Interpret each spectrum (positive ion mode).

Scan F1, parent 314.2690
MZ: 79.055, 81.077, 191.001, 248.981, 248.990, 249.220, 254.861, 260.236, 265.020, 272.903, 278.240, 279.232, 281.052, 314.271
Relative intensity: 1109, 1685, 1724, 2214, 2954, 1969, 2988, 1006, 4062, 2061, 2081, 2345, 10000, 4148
Best ion formula, uncertain: C18H36NO3+. Much of the strong signal is not assigned to this ion. Retention time: 1606 s.

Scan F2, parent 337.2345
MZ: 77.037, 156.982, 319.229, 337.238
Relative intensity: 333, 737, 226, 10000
Best ion formula, uncertain: C18H34NaO4+. Another ion of the same compound would help confirm this. Retention time: 1619 s.

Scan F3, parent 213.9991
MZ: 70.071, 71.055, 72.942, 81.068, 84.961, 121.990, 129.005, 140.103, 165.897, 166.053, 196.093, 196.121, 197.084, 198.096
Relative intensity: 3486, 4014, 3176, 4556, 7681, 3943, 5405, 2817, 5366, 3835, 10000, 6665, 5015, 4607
Unassigned. Retention time: 1630 s.

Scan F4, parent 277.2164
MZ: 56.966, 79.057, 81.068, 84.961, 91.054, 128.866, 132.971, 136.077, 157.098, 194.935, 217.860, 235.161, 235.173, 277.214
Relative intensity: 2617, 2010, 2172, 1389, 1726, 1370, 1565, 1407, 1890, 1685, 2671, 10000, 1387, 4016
Fragments with one fitting formula: 91.054 C7H7+. Possible markers: 91.054 (benzyl or tropylium). Retention time: 1631 s.

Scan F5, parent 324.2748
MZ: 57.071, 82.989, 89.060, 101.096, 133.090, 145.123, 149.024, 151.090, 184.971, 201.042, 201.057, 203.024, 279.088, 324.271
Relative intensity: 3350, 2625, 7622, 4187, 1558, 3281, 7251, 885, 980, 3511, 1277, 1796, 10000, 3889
Fragments with one fitting formula: 89.060 C4H9O2+, 57.071 C4H9+. Possible markers: 89.060 (polyethylene glycol unit). Retention time: 1634 s.

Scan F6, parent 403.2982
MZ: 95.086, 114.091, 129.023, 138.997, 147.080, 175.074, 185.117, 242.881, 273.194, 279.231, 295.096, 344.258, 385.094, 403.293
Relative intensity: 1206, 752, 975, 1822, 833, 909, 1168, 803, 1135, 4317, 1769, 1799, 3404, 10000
Fragments with one fitting formula: 95.086 C7H11+. Retention time: 1635 s.

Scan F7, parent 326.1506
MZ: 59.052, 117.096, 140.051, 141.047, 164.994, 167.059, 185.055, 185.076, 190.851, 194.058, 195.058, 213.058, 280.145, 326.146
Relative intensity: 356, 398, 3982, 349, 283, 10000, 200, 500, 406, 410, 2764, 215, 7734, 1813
The ion is C18H20N3O3+. A better scan would help confirm this. Retention time: 1643 s.

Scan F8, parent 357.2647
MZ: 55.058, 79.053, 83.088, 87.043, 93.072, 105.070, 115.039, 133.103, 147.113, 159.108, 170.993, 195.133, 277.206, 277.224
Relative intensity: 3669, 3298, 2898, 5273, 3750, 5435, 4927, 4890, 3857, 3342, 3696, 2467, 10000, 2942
Fragments with one fitting formula: 115.039 C5H7O3+, 105.070 C8H9+, 87.043 C4H7O2+. Retention time: 1643 s.

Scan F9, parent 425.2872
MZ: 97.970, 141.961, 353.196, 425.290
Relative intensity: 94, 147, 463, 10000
[M+Na]+ of C22H42O6; a weak lead is Span 40, CCCCCCCCCCCCCCCC(=O)OCC(O)C1OCC(O)C1O or something close to it. Retention time: 1651 s.
Structure candidates for C22H42O6 [M+Na]+, most likely first: Span 40, CCCCCCCCCCCCCCCC(=O)OCC(O)C1OCC(O)C1O 32%; not listed 68%
Fragment ions: 353.196 = C17H30NaO6+ (C5H12 lost); 425.290 = C22H42NaO6+ (precursor)

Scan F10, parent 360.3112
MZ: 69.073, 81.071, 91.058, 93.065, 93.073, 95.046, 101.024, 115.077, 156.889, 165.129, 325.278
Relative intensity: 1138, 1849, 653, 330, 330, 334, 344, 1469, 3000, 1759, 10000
Fragments with one fitting formula: 115.077 C6H11O2+, 81.071 C6H9+. Retention time: 1651 s.

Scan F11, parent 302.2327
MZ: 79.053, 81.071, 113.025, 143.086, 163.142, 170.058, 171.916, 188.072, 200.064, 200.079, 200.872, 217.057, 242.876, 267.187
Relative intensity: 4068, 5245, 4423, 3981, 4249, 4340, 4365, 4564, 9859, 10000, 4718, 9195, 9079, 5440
Fragments with one fitting formula: 81.071 C6H9+. Retention time: 1657 s.

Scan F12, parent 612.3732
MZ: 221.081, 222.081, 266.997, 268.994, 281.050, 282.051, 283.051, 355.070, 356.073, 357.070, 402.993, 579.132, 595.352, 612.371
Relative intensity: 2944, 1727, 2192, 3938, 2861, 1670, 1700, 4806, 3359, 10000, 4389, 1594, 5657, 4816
Not annotated. Retention time: 1660 s.

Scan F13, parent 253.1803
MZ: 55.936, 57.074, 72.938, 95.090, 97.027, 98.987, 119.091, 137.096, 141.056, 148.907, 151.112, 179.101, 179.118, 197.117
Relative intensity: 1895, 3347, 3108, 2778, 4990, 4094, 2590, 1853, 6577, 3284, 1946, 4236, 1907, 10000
Likely formula C15H24O3 ([M+H]+, ion C15H25O3+). Much of the strong signal is not assigned to this ion. Retention time: 1667 s.

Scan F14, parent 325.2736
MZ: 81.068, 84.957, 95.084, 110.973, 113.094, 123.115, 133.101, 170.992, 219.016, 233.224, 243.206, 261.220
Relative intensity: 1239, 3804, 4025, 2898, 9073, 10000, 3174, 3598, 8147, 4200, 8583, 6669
Best ion formula, uncertain: C20H37O3+. Much of the strong signal is not assigned to this ion. Retention time: 1672 s.

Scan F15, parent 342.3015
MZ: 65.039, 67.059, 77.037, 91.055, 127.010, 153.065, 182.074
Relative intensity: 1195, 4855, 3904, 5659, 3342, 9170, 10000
Fragments with one fitting formula: 91.055 C7H7+, 65.039 C5H5+. Possible markers: 91.055 (benzyl or tropylium). Retention time: 1676 s.

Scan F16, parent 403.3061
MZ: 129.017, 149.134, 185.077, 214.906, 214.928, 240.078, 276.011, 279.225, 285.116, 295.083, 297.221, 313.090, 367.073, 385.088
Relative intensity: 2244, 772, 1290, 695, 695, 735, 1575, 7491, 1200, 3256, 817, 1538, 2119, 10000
No confident match or formula. Retention time: 1680 s.

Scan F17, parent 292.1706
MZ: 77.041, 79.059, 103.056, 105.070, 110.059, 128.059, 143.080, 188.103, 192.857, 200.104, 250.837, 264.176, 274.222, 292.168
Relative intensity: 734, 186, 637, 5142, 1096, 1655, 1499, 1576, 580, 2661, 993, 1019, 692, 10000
Precursor loses CO to 264.176. Fragments with one fitting formula: 105.070 C8H9+. Retention time: 1682 s.

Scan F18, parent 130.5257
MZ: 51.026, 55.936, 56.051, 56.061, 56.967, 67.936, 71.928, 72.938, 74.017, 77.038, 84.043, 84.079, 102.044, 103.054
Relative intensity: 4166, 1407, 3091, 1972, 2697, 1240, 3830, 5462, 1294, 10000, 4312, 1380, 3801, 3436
No confident match or formula. Retention time: 1684 s.

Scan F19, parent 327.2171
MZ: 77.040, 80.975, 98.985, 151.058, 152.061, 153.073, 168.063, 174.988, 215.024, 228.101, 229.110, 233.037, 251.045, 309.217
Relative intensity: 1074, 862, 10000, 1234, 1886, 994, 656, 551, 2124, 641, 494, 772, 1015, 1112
Best ion formula, uncertain: C18H31O5+. This spectrum alone may not be enough to confirm it. Much of the strong signal is not assigned to this ion. Retention time: 1687 s.

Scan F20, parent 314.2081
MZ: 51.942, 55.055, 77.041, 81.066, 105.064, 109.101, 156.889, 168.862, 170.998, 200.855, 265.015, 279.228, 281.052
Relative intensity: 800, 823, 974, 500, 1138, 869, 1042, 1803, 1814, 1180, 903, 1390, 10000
The ion is C18H29NNaO2+. Another ion of the same compound would help confirm this. Much of the strong signal is not assigned to this ion. Retention time: 1689 s.

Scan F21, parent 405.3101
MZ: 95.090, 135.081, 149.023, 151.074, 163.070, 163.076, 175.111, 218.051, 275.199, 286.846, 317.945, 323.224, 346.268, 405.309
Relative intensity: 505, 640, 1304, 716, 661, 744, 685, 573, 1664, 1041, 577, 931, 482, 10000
No confident match or formula. Retention time: 1697 s.

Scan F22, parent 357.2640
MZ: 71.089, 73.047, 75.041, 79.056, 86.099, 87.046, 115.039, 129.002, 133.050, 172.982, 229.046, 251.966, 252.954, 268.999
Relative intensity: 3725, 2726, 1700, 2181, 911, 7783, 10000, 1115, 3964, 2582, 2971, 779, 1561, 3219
Best ion formula, uncertain: C20H37O5+. Retention time: 1704 s.

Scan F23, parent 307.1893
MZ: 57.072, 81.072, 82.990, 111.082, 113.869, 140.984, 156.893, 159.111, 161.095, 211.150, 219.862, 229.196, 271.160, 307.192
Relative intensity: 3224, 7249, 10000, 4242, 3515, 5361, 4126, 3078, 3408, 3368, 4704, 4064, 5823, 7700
Best ion formula, uncertain: C18H27O4+. This spectrum alone may not be enough to confirm it. Much of the strong signal is not assigned to this ion. Retention time: 1705 s.

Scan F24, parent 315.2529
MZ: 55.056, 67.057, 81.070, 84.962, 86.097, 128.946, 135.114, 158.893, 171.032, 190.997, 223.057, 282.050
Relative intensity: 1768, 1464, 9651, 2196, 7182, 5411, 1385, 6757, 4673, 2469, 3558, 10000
Fragments with one fitting formula: 86.097 C5H12N+, 81.070 C6H9+. Possible markers: 86.097 (leucine or isoleucine immonium). Retention time: 1710 s.

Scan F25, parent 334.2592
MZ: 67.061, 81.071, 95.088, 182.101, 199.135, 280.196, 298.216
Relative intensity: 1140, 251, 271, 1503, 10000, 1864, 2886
Not annotated. Retention time: 1712 s.

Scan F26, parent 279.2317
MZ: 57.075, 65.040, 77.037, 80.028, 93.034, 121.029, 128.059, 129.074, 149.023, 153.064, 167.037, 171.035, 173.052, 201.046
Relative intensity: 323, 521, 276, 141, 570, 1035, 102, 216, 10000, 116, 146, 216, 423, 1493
Best ion formula, uncertain: C18H31O2+. This spectrum alone may not be enough to confirm it. Much of the strong signal is not assigned to this ion. Retention time: 1717 s.

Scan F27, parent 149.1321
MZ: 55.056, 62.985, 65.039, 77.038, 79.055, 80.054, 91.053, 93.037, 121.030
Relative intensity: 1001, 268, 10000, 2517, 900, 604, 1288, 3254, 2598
Best ion formula, uncertain: C11H17+. Retention time: 1719 s.
Fragment ions: 65.039 = C5H5+ (C6H12 lost); 77.038 = C6H5+ (C5H12 lost); 79.055 = C6H7+ (C5H10 lost)

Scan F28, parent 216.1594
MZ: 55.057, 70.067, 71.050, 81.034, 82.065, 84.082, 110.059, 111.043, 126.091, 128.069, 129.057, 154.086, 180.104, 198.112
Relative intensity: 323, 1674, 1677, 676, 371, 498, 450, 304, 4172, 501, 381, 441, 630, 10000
Best ion formula, uncertain: C11H22NO3+. Retention time: 1722 s.

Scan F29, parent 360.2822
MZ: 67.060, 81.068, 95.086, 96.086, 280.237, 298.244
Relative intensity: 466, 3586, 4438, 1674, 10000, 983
Best ion formula, uncertain: C20H39O5+. The selected precursor is its M+1 isotope peak. Retention time: 1728 s.

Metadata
Source given for the study: vinegar
Mass spectrometer: Agilent 5977B,  TripleTOF5600
Sample metadata: material: commercial vinegar
Dataset: Comprehensive Metabolomic Comparison of Five Cereal Vinegars Using Non-Targeted and Chemical Isotope Labeling LC-MS Analysis
MassIVE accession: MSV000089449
